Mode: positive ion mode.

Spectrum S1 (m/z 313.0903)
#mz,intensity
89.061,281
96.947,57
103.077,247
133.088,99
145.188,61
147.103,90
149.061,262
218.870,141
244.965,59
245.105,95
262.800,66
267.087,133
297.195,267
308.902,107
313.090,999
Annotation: Neutral losses: CH2O2 to 267.087. Low-mass fragments fit 89.061 C4H9O2+. Commonly read as 89.061 (polyethylene glycol unit), though other structures fit. RT = 0.3 min

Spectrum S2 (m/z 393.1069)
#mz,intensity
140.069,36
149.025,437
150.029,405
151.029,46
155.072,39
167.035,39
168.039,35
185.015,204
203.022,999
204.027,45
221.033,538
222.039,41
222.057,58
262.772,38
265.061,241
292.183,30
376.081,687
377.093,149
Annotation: Neutral losses: NH3 to 376.081. Ranked ion formulas (unconfirmed): C21H17N2O6+ 0.35; C13H21N4O8S+ 0.30. RT = 0.7 min

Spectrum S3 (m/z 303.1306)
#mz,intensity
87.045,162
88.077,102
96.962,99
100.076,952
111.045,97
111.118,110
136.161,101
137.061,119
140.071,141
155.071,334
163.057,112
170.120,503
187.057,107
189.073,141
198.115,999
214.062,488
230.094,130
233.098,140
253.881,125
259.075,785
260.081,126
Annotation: Low-mass fragments fit 170.120 C9H16NO2+, 111.118 C8H15+, 88.077 C4H10NO+, 87.045 C4H7O2+. RT = 2.1 min

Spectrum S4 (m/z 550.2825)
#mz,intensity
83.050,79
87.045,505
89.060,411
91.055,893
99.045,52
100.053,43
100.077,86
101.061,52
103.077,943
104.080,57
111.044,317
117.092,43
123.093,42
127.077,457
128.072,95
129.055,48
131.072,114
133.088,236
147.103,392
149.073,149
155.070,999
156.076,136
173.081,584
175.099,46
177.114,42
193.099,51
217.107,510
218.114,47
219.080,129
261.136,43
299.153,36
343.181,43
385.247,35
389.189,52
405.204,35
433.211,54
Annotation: Low-mass fragments fit 89.060 C4H9O2+, 87.045 C4H7O2+. Commonly read as 89.060 (polyethylene glycol unit), though other structures fit. RT = 4.9 min

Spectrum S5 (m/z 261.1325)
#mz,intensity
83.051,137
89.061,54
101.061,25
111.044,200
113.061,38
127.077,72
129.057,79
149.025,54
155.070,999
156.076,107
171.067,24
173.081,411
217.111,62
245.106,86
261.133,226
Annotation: Reads as magnesium adduct ion (MgC12H19N3O2+). RT = 12.0 min

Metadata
Source: Homo sapiens
MS platform: Q Exactive
Study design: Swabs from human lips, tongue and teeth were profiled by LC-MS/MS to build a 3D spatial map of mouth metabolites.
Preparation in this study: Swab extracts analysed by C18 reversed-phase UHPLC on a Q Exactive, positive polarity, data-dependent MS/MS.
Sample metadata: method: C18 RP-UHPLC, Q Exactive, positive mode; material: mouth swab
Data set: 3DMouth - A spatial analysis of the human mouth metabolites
